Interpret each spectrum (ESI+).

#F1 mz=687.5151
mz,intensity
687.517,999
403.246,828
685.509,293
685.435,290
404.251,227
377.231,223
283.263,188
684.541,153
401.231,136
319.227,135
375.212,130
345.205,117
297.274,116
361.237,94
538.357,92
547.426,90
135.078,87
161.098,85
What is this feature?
Best ion formula, uncertain: C42H71O7+. This scan alone may not settle the call. Retention 9.7 min.

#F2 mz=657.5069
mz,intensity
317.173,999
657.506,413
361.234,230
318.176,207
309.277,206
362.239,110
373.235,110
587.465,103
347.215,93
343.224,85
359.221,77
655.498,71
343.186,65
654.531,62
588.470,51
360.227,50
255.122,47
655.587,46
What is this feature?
Best ion formula, uncertain: C39H70NaO6+. The call may need more than this one scan. (p = 0.73). Retention 9.8 min.
Peak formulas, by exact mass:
- 343.186 C19H28NaO4+
- 343.224 C20H32NaO3+
- 361.234 C20H34NaO4+
- 373.235 C21H34NaO4+
- 657.506 C39H70NaO6+ precursor

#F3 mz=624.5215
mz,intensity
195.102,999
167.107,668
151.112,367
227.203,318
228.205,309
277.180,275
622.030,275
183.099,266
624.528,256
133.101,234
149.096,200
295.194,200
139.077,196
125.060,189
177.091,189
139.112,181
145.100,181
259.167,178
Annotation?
Best ion formula, uncertain: C37H70NO6+. (p = 0.67). Retention 9.4 min.
Peak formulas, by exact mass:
- 125.060 C7H9O2+
- 133.101 C10H13+
- 139.112 C9H15O+
- 145.100 C11H13+
- 149.096 C10H13O+
- 151.112 C10H15O+
- 167.107 C10H15O2+
- 177.091 C11H13O2+
- 195.102 C11H15O3+
- 277.180 C17H25O3+
- 295.194 C20H25NO+•

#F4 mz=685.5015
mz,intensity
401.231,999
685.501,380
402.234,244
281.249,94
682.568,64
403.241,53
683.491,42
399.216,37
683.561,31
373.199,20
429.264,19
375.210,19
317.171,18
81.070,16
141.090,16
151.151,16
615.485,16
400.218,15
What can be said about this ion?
Best ion formula, uncertain: C40H70NaO7+. (p = 0.64). Retention 9.4 min.
Peak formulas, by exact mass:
- 281.249 C18H33O2+
- 401.231 C22H34NaO5+
- 685.501 C40H70NaO7+ precursor

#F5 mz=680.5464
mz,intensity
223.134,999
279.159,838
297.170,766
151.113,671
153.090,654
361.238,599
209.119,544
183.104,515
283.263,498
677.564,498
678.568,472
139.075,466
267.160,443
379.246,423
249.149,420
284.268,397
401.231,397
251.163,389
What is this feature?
Candidate ion formulas, none certain: C40H74NO7+, score 0.51. Top candidate: [M+H]+ of C40H73NO7. Assuming C40H74NO7+: fragment formulas: 379.246 C22H35O5+, 361.238 C22H33O4+, 297.170 C16H25O5+, 283.263 C18H35O2+, 279.159 C16H23O4+, 267.160 C15H23O4+, 251.163 C15H23O3+, 249.149 C15H21O3+, 223.134 C13H19O3+, 153.090 C9H13O2+, 139.075 C8H11O2+. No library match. Retention 9.4 min.

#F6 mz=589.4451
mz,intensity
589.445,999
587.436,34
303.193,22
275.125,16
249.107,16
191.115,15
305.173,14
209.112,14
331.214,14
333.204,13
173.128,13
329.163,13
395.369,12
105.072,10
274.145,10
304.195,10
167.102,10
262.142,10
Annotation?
Best ion formula, uncertain: C36H61O6+. This scan alone may not settle the call. Retention 9.3 min.

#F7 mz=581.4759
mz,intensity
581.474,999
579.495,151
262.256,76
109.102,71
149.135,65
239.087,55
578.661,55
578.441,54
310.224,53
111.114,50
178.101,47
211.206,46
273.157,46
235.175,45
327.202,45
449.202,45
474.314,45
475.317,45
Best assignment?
Fragments with one fitting formula: 109.102 C8H13+. No confident formula. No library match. Retention 9.5 min.

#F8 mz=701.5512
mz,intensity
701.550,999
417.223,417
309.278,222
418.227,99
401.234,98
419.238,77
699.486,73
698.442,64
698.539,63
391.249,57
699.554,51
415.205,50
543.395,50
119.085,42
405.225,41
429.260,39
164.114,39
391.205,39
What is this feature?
Best ion formula, uncertain: C38H78NaO9+. This ion alone may not settle the call. Retention 9.2 min.

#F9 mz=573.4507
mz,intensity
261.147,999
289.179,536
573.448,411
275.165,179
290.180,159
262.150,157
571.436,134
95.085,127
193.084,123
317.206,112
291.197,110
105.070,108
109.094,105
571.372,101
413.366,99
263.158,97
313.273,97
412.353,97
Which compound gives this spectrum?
Best ion formula, uncertain: C36H61O5+. (p = 0.80). Retention 9.2 min.
Peak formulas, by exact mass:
- 95.085 C7H11+
- 105.070 C8H9+
- 261.147 C16H21O3+
- 275.165 C17H23O3+
- 289.179 C18H25O3+
- 291.197 C18H27O3+
- 313.273 C19H37O3+
- 573.448 C36H61O5+ precursor

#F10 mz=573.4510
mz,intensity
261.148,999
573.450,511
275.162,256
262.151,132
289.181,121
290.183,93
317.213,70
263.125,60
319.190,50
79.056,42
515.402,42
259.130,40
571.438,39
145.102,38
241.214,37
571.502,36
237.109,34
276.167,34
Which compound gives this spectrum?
Best ion formula, uncertain: C36H61O5+. This scan alone may not settle the call. (p = 0.77). Retention 9.3 min.
Peak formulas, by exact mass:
- 261.148 C16H21O3+
- 289.181 C18H25O3+
- 317.213 C20H29O3+
- 319.190 C19H27O4+
- 573.450 C36H61O5+ precursor

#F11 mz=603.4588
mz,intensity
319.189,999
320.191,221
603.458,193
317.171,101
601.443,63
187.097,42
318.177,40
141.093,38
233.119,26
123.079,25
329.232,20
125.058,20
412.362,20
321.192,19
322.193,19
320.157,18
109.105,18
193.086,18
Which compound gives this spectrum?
Best ion formula, uncertain: C35H64NaO6+. (p = 0.56). Retention 9.1 min.
Structure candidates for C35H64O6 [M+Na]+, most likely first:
- Longifolicin, CCCCCCCCCCCCCCC(O)C1CCC(C(O)CCC(O)CCCCCCCC2=CC(C)OC2=O)O1 4%
- Murisolin, CCCCCCCCCCCCC(O)C1CCC(C(O)CCCCCCCCCCC(O)CC2=CC(C)OC2=O)O1 4%
- Corossoline, CCCCCCCCCCCCC(O)C1CCC(C(O)CCCCC(O)CCCCCCCC2=CC(C)OC2=O)O1 3%
- something else 89%
Peak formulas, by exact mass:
- 187.097 C9H15O4+
- 317.171 C17H26NaO4+
- 603.458 C35H64NaO6+ precursor

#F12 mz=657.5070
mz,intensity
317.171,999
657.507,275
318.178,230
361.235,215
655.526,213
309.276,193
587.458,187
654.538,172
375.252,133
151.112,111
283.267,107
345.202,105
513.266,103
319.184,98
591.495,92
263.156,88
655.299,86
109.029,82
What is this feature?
Fragments with one fitting formula: 151.112 C10H15O+, 109.029 C6H5O2+. No confident formula. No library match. Retention 9.9 min.

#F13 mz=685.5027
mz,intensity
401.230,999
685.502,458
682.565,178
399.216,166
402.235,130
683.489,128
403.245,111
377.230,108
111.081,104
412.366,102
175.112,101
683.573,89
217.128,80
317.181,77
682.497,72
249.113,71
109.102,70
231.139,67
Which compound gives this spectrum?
Fragments with one fitting formula: 111.081 C7H11O+, 109.102 C8H13+. No confident formula. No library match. Retention 9.4 min.

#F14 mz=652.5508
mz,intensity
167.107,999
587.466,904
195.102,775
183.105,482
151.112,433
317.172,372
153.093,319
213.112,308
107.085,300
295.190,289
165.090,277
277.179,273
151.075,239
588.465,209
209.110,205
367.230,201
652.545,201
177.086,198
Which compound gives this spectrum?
Best ion formula, uncertain: C39H74NO6+. (p = 0.57). Retention 9.8 min.
Peak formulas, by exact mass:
- 107.085 C8H11+
- 151.075 C9H11O2+
- 151.112 C10H15O+
- 165.090 C10H13O2+
- 167.107 C10H15O2+
- 183.105 C13H13N+•
- 195.102 C11H15O3+
- 213.112 C11H17O4+
- 277.179 C17H25O3+
- 295.190 C17H27O4+
- 652.545 C39H74NO6+ precursor

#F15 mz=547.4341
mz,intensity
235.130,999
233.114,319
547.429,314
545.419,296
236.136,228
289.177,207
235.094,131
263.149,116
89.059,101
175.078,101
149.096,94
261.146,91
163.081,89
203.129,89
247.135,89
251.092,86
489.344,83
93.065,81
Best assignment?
Best ion formula, uncertain: C34H59O5+. This scan alone may not settle the call. Some main peaks are unassigned, so the spectrum may be mixed. Retention 9.2 min.

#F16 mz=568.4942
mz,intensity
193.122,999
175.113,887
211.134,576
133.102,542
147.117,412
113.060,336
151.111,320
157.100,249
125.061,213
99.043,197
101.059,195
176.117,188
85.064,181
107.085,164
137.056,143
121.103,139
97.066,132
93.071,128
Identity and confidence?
Fragments with one fitting formula: 147.117 C11H15+, 107.085 C8H11+. No confident formula. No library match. Retention 9.5 min.

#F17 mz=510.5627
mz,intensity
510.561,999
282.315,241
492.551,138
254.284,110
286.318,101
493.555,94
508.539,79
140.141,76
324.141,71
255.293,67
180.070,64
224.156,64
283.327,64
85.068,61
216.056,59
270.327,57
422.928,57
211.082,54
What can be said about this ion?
Best ion formula, uncertain: C34H72NO+. This scan alone may not settle the call. Retention 9.9 min.

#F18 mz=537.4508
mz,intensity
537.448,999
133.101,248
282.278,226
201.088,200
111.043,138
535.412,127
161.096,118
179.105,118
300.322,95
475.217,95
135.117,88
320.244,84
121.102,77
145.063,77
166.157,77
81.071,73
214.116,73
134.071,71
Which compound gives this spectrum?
Fragments with one fitting formula: 135.117 C10H15+, 133.101 C10H13+, 121.102 C9H13+. No confident formula. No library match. Retention 9.7 min.

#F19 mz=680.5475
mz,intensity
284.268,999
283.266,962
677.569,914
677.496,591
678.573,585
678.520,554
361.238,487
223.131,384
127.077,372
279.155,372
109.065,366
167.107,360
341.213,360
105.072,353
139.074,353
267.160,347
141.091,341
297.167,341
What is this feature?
Fragments with one fitting formula: 141.091 C8H13O2+. No confident formula. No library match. Retention 9.4 min.

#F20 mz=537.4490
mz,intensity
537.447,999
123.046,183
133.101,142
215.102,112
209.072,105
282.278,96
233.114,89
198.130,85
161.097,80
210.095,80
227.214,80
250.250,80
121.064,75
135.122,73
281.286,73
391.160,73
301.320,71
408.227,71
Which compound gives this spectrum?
Fragments with one fitting formula: 133.101 C10H13+. No confident formula. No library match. Retention 9.6 min.

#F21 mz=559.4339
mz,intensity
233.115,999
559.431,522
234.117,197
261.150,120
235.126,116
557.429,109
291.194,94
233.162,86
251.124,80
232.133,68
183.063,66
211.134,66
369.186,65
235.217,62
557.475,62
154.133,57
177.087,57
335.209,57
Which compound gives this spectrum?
Fragments with one fitting formula: 154.133 C8H16N3+. No confident formula. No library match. Retention 9.3 min.

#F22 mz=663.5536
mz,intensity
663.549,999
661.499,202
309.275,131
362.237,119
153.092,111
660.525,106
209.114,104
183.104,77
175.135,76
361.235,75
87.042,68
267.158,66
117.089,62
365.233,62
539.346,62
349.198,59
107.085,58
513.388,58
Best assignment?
Fragments with one fitting formula: 107.085 C8H11+. No confident formula. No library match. Retention 9.6 min.

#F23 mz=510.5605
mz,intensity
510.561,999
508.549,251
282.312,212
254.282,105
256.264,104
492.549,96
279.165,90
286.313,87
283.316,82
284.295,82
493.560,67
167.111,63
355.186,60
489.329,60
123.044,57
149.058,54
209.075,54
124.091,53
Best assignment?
Best ion formula, uncertain: C34H72NO+. Retention 9.4 min.

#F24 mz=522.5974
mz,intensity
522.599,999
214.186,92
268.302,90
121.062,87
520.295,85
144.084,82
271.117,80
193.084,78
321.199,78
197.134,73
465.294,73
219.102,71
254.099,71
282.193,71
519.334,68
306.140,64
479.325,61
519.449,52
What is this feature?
Best ion formula, uncertain: C36H76N+. This scan alone may not settle the call. Retention 9.9 min.

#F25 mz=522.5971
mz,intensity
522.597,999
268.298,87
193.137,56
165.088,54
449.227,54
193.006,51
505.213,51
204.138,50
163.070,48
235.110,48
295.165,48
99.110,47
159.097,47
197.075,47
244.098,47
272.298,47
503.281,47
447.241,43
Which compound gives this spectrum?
Best ion formula, uncertain: C36H76N+. Retention 9.8 min.

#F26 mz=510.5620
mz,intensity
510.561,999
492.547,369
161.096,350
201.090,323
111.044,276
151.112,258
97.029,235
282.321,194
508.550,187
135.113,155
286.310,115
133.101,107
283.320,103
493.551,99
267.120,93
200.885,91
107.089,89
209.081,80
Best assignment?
Best ion formula, uncertain: C34H72NO+. Retention 9.2 min.

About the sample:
Organism or sample type: Homo sapiens
Mass spectrometer: maXis
Sample: side: Left; time: lab visit; treatment: immunosuppressant therapy after organ transplant; material: face skin swab; clinical group: transplant recipients, chronic illness; extract: methanol 100%; method: reverse phase C18, ESI positive, maXis Impact HD
Study: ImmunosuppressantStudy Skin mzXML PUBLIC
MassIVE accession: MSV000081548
